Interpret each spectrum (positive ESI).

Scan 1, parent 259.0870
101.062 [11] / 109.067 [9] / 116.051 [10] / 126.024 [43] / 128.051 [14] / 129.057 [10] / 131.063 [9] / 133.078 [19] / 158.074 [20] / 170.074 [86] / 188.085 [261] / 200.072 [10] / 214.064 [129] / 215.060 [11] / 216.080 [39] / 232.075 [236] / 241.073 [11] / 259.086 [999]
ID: Mass differences fit HCN to 232.075, HNCO to 216.080, CH3NO to 214.064. Formula: undetermined. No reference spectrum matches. RT = 210 s

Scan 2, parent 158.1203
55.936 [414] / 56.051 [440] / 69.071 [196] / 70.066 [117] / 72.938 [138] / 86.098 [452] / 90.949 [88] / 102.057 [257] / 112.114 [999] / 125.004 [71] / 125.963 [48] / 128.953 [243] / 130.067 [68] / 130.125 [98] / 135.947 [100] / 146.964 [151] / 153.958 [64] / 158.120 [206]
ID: Mass differences fit CH2O2 to 112.114, C4H8 to 102.057. Formula: undetermined. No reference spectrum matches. RT = 212 s

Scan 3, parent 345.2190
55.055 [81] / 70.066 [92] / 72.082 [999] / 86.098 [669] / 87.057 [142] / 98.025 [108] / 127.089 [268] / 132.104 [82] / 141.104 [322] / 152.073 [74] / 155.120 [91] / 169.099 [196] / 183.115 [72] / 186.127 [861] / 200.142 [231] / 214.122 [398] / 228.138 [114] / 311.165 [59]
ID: Tentative composition C20H29N2O3+. A better scan would help confirm this. RT = 217 s

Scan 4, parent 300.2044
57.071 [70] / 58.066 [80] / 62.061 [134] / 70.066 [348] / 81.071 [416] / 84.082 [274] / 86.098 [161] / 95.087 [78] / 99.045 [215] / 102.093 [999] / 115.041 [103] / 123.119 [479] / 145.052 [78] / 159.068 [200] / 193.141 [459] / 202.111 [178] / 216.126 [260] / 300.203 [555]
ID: Tentative composition C13H26N5O3+. The call may need more than this one scan. RT = 224 s

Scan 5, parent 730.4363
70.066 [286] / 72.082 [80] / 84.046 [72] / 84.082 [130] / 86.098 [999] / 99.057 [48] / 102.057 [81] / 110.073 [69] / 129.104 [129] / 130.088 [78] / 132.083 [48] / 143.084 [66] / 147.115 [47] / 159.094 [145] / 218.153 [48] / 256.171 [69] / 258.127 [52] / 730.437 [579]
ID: Tentative composition C34H56N11O7+. RT = 225 s

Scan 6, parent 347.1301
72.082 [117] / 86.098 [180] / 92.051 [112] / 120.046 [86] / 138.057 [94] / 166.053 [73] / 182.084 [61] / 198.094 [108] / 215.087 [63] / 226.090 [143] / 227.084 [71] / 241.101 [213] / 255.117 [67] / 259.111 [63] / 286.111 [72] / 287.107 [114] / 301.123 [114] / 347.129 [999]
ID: Mass differences fit CH2O2 to 301.123, C5H8O4 to 215.087. Formula: undetermined. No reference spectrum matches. RT = 230 s

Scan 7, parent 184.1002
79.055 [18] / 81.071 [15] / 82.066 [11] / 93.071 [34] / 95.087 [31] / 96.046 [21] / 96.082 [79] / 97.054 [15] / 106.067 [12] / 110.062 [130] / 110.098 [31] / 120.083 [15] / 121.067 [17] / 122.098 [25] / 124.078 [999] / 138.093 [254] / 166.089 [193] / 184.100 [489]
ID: Mass differences fit H2O to 166.089, CH2O2 to 138.093. Formula: undetermined. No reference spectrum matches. RT = 237 s

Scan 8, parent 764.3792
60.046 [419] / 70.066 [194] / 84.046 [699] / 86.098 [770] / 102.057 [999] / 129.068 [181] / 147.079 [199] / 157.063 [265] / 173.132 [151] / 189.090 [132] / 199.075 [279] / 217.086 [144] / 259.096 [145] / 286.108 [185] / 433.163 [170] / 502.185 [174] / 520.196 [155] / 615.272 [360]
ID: Tentative composition C33H55N7NaO12+. This ion alone may not settle the call. RT = 239 s

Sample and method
Sample origin: Mus musculus
Acquired on: Q Exactive
Dataset: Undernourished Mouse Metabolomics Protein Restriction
